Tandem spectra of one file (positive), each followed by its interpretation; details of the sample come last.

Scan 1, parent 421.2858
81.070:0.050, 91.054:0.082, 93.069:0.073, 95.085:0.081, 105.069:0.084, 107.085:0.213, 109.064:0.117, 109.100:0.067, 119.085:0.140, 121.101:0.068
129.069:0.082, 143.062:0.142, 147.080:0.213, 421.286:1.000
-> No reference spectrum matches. Candidate ion formulas, none certain: C25H42O3P+ (93% of fragment height). Small ions: 129.069 C10H9+, 121.101 C9H13+, 119.085 C9H11+, 109.100 C8H13+, 107.085 C8H11+, 105.069 C8H9+, 95.085 C7H11+, 93.069 C7H9+, 91.054 C7H7+, 81.070 C6H9+. Often a marker: 91.054 (benzyl or tropylium); isomers are possible. Eluted at 634 s.

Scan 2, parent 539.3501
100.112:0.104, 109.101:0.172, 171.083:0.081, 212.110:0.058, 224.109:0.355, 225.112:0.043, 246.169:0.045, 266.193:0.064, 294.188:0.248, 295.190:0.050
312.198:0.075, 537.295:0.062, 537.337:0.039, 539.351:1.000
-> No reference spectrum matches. Candidate ion formulas, none certain: C29H51N2O5S+ (89% of fragment height). Under C29H51N2O5S+: assigned ions: 312.198 C17H30NO2S+, 294.188 C17H28NOS+, 266.193 C16H28NS+, 246.169 C12H24NO4+, 224.109 C12H18NOS+, 212.110 C11H18NOS+, 171.083 C9H15OS+, 109.101 C8H13+, 100.112 C6H14N+. Eluted at 638 s.

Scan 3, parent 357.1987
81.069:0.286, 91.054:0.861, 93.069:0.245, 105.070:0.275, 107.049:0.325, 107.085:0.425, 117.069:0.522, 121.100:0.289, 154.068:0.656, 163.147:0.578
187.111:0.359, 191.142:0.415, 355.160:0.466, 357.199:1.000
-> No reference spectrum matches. Candidate ion formulas, none certain: C21H29N2OS+ (94% of fragment height). The first would be C21H28N2OS as [M+H]+. Under C21H29N2OS+: peaks explained: 191.142 C13H19O+, 187.111 C13H15O+, 163.147 C12H19+, 154.068 C8H12NS+, 121.100 C9H13+, 117.069 C9H9+, 107.085 C8H11+, 107.049 C7H7O+, 105.070 C8H9+, 93.069 C7H9+, 91.054 C7H7+, 81.069 C6H9+. Eluted at 639 s.

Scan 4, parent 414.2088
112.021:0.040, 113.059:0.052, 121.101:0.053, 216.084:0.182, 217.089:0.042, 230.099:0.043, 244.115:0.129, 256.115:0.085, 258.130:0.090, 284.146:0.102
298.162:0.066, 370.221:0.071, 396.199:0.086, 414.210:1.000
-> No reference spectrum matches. Candidate ion formulas, none certain: C24H32NO3S+ (97% of fragment height). The first would be C24H31NO3S as [M+H]+. Under C24H32NO3S+: main product ions: 396.199 C24H30NO2S+, 370.221 C23H32NOS+, 298.162 C19H24NS+, 284.146 C18H22NS+, 258.130 C16H20NS+, 256.115 C16H18NS+, 244.115 C15H18NS+, 230.099 C14H16NS+, 216.084 C13H14NS+, 121.101 C9H13+, 113.059 C6H9O2+, 112.021 C5H6NS+. Eluted at 643 s.

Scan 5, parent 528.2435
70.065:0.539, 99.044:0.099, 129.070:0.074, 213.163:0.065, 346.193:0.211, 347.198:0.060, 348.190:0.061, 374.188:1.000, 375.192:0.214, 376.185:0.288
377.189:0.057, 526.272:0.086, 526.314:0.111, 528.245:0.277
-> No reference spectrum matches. Formula: undetermined. Small ions: 129.070 C10H9+, 70.065 C4H8N+. Often a marker: 70.065 (proline immonium); isomers are possible. Eluted at 643 s.

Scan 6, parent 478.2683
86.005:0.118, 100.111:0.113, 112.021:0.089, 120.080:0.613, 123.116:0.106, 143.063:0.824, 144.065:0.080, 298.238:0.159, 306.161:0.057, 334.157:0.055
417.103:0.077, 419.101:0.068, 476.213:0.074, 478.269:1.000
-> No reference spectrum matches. Formula: undetermined. Small ions: 123.116 C9H15+, 120.080 C8H10N+, 100.111 C6H14N+. Often a marker: 120.080 (phenylalanine immonium); isomers are possible. Eluted at 650 s.

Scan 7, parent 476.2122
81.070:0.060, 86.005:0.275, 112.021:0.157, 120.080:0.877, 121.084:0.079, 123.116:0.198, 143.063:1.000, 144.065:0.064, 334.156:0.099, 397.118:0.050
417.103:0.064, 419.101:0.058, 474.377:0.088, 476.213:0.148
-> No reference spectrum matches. Formula: undetermined. Small ions: 123.116 C9H15+, 120.080 C8H10N+, 81.070 C6H9+. Often a marker: 120.080 (phenylalanine immonium); isomers are possible. Eluted at 651 s.

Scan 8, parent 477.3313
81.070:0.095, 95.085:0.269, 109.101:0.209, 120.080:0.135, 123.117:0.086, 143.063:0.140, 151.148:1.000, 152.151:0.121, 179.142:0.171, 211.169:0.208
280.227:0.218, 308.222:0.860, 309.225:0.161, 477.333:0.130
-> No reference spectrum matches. Candidate ion formulas, none certain: C27H45N2O5+ (80% of fragment height). Small ions: 151.148 C11H19+, 123.117 C9H15+, 120.080 C8H10N+, 109.101 C8H13+, 95.085 C7H11+, 81.070 C6H9+. Eluted at 663 s.

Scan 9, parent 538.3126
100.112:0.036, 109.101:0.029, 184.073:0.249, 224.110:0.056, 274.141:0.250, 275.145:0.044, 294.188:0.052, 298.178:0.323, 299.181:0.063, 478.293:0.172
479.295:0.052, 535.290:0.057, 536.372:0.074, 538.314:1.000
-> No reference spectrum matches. Formula: undetermined. Small ions: 109.101 C8H13+, 100.112 C6H14N+. Eluted at 663 s.

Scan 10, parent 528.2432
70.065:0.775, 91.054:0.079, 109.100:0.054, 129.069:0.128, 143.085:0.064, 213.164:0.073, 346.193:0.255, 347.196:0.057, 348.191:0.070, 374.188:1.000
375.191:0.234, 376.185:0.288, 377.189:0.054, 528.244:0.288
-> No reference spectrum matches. Formula: undetermined. Small ions: 143.085 C11H11+, 129.069 C10H9+, 109.100 C8H13+, 91.054 C7H7+, 70.065 C4H8N+. Often a marker: 70.065 (proline immonium); isomers are possible. Eluted at 670 s.

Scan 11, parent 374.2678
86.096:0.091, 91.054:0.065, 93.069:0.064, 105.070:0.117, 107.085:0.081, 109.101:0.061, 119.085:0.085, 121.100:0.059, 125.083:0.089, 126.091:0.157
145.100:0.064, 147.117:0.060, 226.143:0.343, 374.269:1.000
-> C23H36NO3+; most likely C23H35NO3 as [M+H]+. No structure assigned. Estimated probability 0.85. Eluted at 671 s.
Peaks: 374.269 = C23H36NO3+ precursor; 226.143 = C12H20NO3+; 147.117 = C11H15+; 145.100 = C11H13+; 126.091 = C7H12NO+; 121.100 = C9H13+; 119.085 = C9H11+; 109.101 = C8H13+; 107.085 = C8H11+; 105.070 = C8H9+; 93.069 = C7H9+; 91.054 = C7H7+; 86.096 = C5H12N+

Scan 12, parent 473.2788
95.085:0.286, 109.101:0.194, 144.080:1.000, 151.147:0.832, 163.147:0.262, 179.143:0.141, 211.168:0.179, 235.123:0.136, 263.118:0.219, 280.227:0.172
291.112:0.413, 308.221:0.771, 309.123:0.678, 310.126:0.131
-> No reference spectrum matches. Candidate ion formulas, none certain: C30H37N2O3+ (88% of fragment height); C22H41N4O5S+ (91% of fragment height). The first would be C30H36N2O3 as [M+H]+. Under C30H37N2O3+: fragments: 309.123 C18H17N2O3+, 308.221 C18H30NO3+, 291.112 C18H15N2O2+, 280.227 C17H30NO2+, 263.118 C17H15N2O+, 235.123 C16H15N2+, 211.168 C13H23O2+, 179.143 C12H19O+, 163.147 C12H19+, 151.147 C11H19+, 144.080 C10H10N+, 109.101 C8H13+, 95.085 C7H11+. Eluted at 672 s.

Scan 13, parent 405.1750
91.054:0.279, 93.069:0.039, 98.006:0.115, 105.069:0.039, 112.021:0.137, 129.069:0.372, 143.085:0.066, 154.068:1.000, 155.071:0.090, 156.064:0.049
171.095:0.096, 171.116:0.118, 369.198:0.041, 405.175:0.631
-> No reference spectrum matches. Candidate ion formulas, none certain: C20H26FN4O2S+ (89% of fragment height). The first would be C20H25FN4O2S as [M+H]+. Under C20H26FN4O2S+: peaks explained: 171.116 C13H15+, 171.095 C8H15N2S+, 154.068 C8H12NS+, 129.069 C10H9+, 112.021 C5H6NS+, 98.006 C4H4NS+, 91.054 C7H7+. Eluted at 674 s.

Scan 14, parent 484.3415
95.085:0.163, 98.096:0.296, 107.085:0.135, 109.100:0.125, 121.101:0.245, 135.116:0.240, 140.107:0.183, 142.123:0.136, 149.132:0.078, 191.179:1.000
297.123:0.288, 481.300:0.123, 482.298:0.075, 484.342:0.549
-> Best ion formula, uncertain: C30H46NO4+. Estimated probability 0.65. Eluted at 685 s.
Peaks: 484.342 = C30H46NO4+ precursor; 191.179 = C14H23+; 149.132 = C11H17+; 142.123 = C8H16NO+; 140.107 = C8H14NO+; 135.116 = C10H15+; 121.101 = C9H13+; 109.100 = C8H13+; 107.085 = C8H11+; 98.096 = C6H12N+; 95.085 = C7H11+

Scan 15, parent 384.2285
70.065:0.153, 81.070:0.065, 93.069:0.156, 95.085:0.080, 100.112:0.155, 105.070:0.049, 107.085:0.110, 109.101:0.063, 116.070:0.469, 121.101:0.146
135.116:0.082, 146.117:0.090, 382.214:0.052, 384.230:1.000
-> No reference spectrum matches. Candidate ion formulas, none certain: C20H35NO4P+ (97% of fragment height); C22H30N3O3+ (93% of fragment height). Small ions: 135.116 C10H15+, 121.101 C9H13+, 116.070 C5H10NO2+, 109.101 C8H13+, 107.085 C8H11+, 105.070 C8H9+, 100.112 C6H14N+, 95.085 C7H11+, 93.069 C7H9+, 81.070 C6H9+, 70.065 C4H8N+. Often a marker: 70.065 (proline immonium); isomers are possible. Eluted at 687 s.

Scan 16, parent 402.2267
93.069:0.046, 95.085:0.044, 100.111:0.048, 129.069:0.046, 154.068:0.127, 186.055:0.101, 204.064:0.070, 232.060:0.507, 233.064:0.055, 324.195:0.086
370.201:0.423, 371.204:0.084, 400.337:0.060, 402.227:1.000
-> C23H32NO5+; most likely C23H31NO5 as [M+H]+. No structure assigned. Estimated probability 0.85. Eluted at 689 s.
Peaks: 402.227 = C23H32NO5+ precursor; 370.201 = C22H28NO4+ (loss of CH4O); 324.195 = C21H26NO2+ (loss of C2H6O3); 232.060 = C12H10NO4+; 204.064 = C11H10NO3+; 186.055 = C11H8NO2+; 129.069 = C10H9+; 100.111 = C6H14N+; 95.085 = C7H11+; 93.069 = C7H9+

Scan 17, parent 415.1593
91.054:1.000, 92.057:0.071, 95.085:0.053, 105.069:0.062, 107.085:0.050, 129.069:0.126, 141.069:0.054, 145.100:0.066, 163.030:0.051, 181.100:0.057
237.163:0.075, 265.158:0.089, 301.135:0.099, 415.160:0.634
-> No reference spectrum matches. Formula: undetermined. Mass differences fit C12H20O10 to 91.054. Small ions: 145.100 C11H13+, 141.069 C11H9+, 129.069 C10H9+, 105.069 C8H9+, 95.085 C7H11+, 91.054 C7H7+. Often a marker: 91.054 (benzyl or tropylium); isomers are possible. Eluted at 689 s.

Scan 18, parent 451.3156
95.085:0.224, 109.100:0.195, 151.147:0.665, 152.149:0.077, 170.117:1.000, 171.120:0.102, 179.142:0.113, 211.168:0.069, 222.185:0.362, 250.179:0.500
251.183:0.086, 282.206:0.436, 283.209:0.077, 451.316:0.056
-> Best ion formula, uncertain: C25H43N2O5+. Estimated probability 0.59. Eluted at 696 s.
Peaks: 451.316 = C25H43N2O5+ precursor; 282.206 = C16H28NO3+; 250.179 = C15H24NO2+; 222.185 = C14H24NO+; 211.168 = C13H23O2+; 179.142 = C12H19O+; 170.117 = C9H16NO2+; 151.147 = C11H19+; 109.100 = C8H13+; 95.085 = C7H11+

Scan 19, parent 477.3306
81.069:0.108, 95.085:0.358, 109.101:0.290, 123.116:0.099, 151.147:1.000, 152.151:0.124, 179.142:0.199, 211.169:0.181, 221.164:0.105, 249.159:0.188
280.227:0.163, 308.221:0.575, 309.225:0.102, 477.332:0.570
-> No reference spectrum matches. Candidate ion formulas, none certain: C27H45N2O5+ (88% of fragment height). Small ions: 151.147 C11H19+, 123.116 C9H15+, 109.101 C8H13+, 95.085 C7H11+, 81.069 C6H9+. Eluted at 698 s.

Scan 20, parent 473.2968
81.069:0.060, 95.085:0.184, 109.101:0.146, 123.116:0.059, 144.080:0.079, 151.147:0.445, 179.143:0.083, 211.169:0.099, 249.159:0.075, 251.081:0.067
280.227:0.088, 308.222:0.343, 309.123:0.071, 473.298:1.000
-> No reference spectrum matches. Formula: undetermined. Small ions: 151.147 C11H19+, 144.080 C10H10N+, 123.116 C9H15+, 109.101 C8H13+, 95.085 C7H11+, 81.069 C6H9+. Eluted at 698 s.

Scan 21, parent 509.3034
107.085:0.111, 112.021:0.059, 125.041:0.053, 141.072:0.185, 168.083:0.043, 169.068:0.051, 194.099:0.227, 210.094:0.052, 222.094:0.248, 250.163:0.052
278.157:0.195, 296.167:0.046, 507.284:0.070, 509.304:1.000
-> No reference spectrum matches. Candidate ion formulas, none certain: C27H45N2O5S+ (92% of fragment height). Under C27H45N2O5S+: fragments: 296.167 C16H26NO2S+, 278.157 C16H24NOS+, 250.163 C15H24NS+, 222.094 C12H16NOS+, 210.094 C11H16NOS+, 194.099 C11H16NS+, 169.068 C9H13OS+, 168.083 C9H14NS+, 141.072 C8H13S+, 125.041 C7H9S+, 112.021 C5H6NS+, 107.085 C8H11+. Eluted at 703 s.

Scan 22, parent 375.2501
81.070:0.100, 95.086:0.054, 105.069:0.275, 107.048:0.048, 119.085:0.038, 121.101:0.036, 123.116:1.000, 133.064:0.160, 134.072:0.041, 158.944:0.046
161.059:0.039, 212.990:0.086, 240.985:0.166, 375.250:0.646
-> C21H36NaO4+; most likely C21H36O4 as [M+Na]+. No structure assigned. Another ion of the same compound would help confirm this. Estimated probability 0.86. Eluted at 704 s.
Peaks: 375.250 = C21H36NaO4+ precursor; 133.064 = C9H9O+; 123.116 = C9H15+; 107.048 = C7H7O+; 105.069 = C8H9+; 95.086 = C7H11+; 81.070 = C6H9+

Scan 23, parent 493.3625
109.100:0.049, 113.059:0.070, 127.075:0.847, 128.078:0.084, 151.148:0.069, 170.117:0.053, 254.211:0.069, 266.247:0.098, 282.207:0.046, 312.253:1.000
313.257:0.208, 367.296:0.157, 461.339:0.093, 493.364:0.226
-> Best ion formula, uncertain: C28H49N2O5+. Estimated probability 0.59. Eluted at 708 s.
Peaks: 493.364 = C28H49N2O5+ precursor; 367.296 = C21H39N2O3+; 312.253 = C18H34NO3+; 282.207 = C16H28NO3+; 266.247 = C17H32NO+; 254.211 = C15H28NO2+; 170.117 = C9H16NO2+; 151.148 = C11H19+; 127.075 = C7H11O2+; 113.059 = C6H9O2+; 109.100 = C8H13+

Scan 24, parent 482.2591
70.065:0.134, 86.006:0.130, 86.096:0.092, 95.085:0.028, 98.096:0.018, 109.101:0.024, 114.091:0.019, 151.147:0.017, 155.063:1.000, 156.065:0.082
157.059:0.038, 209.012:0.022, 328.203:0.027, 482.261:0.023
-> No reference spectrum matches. Formula: undetermined. Small ions: 86.096 C5H12N+, 70.065 C4H8N+. Eluted at 713 s.

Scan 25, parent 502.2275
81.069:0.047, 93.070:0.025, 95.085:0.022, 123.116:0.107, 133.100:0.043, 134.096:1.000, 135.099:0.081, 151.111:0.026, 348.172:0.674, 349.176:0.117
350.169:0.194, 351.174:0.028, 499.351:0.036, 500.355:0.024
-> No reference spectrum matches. Formula: undetermined. Small ions: 134.096 C9H12N+, 123.116 C9H15+. Eluted at 716 s.

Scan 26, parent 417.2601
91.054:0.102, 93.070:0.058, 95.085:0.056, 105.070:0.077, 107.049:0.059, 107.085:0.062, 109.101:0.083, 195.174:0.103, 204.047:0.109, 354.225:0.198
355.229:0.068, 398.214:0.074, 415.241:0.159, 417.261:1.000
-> C23H38NaO5+; most likely C23H38O5 as [M+Na]+. No structure assigned. Likely class: Prenol lipids. Another ion of the same compound would help confirm this. Estimated probability 0.92. Eluted at 722 s.
Peaks: 417.261 = C23H38NaO5+ precursor; 195.174 = C13H23O+; 109.101 = C8H13+; 107.085 = C8H11+; 107.049 = C7H7O+; 105.070 = C8H9+; 95.085 = C7H11+; 93.070 = C7H9+; 91.054 = C7H7+

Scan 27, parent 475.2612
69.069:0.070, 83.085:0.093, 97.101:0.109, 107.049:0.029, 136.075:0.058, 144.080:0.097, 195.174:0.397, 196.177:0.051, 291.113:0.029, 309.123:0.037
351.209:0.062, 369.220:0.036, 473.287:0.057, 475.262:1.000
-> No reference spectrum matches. Candidate ion formulas, none certain: C26H39N2O4S+ (82% of fragment height). Small ions: 144.080 C10H10N+, 107.049 C7H7O+, 97.101 C7H13+, 83.085 C6H11+, 69.069 C5H9+. Eluted at 723 s.

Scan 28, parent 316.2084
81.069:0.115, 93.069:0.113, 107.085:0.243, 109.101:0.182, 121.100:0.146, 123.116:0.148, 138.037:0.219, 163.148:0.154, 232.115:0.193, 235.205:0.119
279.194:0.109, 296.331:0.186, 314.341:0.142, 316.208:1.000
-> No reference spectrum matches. Candidate ion formulas, none certain: C20H30NS+ (75% of fragment height). Under C20H30NS+: fragments: 232.115 C14H18NS+, 163.148 C12H19+, 138.037 C7H8NS+, 123.116 C9H15+, 121.100 C9H13+, 109.101 C8H13+, 107.085 C8H11+, 93.069 C7H9+, 81.069 C6H9+. Eluted at 725 s.

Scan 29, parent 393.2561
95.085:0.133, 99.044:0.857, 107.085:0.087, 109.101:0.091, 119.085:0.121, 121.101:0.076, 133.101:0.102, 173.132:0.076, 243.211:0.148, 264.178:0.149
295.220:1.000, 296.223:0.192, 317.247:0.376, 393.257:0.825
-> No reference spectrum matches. Candidate ion formulas, none certain: C22H37N2O2S+ (93% of fragment height). The first would be C22H36N2O2S as [M+H]+. Under C22H37N2O2S+: fragment formulas: 317.247 C21H33O2+, 295.220 C17H31N2S+, 264.178 C16H26NS+, 243.211 C18H27+, 173.132 C13H17+, 133.101 C10H13+, 121.101 C9H13+, 119.085 C9H11+, 109.101 C8H13+, 107.085 C8H11+, 99.044 C5H7O2+, 95.085 C7H11+. Eluted at 730 s.

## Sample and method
Organism: Dendrilla (sponge)
Preparation in this study: Freeze-dried sponge tissue extracted in dichloromethane-methanol 1:1, resuspended in methanol; C18 reversed-phase UPLC, Bruker ImpactII Qq-TOF, positive ESI, data-dependent MS/MS.
Extract: dichloromethane-methanol (1:1)
Material: frozen sponge tissue
Setting: Solomon Islands
Method: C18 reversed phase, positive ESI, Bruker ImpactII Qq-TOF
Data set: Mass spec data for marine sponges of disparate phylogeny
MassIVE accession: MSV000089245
